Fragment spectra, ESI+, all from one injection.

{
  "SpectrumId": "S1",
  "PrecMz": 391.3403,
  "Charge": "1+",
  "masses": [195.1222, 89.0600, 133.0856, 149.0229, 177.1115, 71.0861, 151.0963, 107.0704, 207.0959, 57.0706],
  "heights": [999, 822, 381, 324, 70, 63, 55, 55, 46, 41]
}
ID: [M+H]+ of C22H46O5; probably 2-[2-[2-(2-tetradecoxyethoxy)ethoxy]ethoxy]ethanol, CCCCCCCCCCCCCCOCCOCCOCCOCCO or a near isomer. (p = 0.71). Observed at 2.1 min.
Chance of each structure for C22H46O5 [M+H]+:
2-[2-[2-(2-tetradecoxyethoxy)ethoxy]ethoxy]ethanol, CCCCCCCCCCCCCCOCCOCCOCCOCCO 71%
something else 29%
Fragment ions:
57.0706 C4H9+
71.0861 C5H11+
107.0704 C4H11O3+
151.0963 C6H15O4+
195.1222 C8H19O5+ (C14H28 lost)

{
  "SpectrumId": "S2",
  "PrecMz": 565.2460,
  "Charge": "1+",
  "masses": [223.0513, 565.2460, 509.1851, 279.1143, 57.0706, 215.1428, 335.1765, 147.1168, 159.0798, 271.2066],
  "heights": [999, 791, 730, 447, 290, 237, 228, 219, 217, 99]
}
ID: Ion formula probably C29H43O7P2+. (p = 0.57). Observed at 2.1 min.
Fragment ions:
57.0706 C4H9+
147.1168 C11H15+
159.0798 C11H11O+
215.1428 C15H19O+
223.0513 C11H12O3P+
271.2066 C19H27O+
279.1143 C15H20O3P+
335.1765 C19H28O3P+
509.1851 C25H35O7P2+ (C4H8 lost)
565.2460 precursor

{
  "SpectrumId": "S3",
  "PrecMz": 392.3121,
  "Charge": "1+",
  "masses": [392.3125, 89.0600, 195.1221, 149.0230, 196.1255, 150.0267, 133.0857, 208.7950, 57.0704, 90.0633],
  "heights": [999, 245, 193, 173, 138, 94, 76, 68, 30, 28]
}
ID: Ion formula C22H43NNaO3+; adduct and structure open. Another ion of the same compound would help confirm this. Observed at 2.1 min.

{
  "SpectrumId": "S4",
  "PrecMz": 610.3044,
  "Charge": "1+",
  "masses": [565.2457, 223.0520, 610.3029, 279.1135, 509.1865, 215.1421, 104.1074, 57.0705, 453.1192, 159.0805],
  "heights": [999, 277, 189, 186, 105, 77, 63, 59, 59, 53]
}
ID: Low-mass fragments fit 104.1074 C5H14NO+, 57.0705 C4H9+. Observed at 2.1 min.

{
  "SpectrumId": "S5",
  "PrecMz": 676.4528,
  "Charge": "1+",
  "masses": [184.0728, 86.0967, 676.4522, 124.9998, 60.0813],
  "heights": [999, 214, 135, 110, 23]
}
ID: Ion formula probably C35H67NO9P+. Observed at 2.1 min.
Fragment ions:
86.0967 C5H12N+
124.9998 C2H6O4P+
184.0728 C5H15NO4P+
676.4522 precursor

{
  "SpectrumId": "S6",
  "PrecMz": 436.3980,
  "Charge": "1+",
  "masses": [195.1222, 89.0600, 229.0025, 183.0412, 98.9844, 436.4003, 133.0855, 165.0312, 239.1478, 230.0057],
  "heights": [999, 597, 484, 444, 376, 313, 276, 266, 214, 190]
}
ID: [M+NH4]+ of C24H50O5; a weak lead is 2-[2-[2-(2-hexadecoxyethoxy)ethoxy]ethoxy]ethanol, CCCCCCCCCCCCCCCCOCCOCCOCCOCCO or something close to it. Observed at 2.1 min.

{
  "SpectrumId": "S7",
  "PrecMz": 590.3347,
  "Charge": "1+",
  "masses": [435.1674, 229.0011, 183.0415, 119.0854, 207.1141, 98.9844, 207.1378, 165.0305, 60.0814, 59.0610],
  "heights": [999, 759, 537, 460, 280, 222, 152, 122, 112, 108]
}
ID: Low-mass fragments fit 119.0854 C9H11+, 60.0814 C3H10N+, 59.0610 C2H7N2+. Observed at 2.1 min.

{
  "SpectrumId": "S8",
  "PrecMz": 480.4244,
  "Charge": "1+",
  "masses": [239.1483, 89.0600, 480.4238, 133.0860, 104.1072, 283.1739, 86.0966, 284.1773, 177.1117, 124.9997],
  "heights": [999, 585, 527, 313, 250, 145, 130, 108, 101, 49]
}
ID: Ion formula probably C26H58NO6+. (p = 0.77). Observed at 2.1 min.
Fragment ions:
239.1483 C10H23O6+
480.4238 precursor

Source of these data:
Species: Homo sapiens
Acquired on: Q-Exactive HF
Sample metadata: time: after training; treatment: after mindfulness training
Data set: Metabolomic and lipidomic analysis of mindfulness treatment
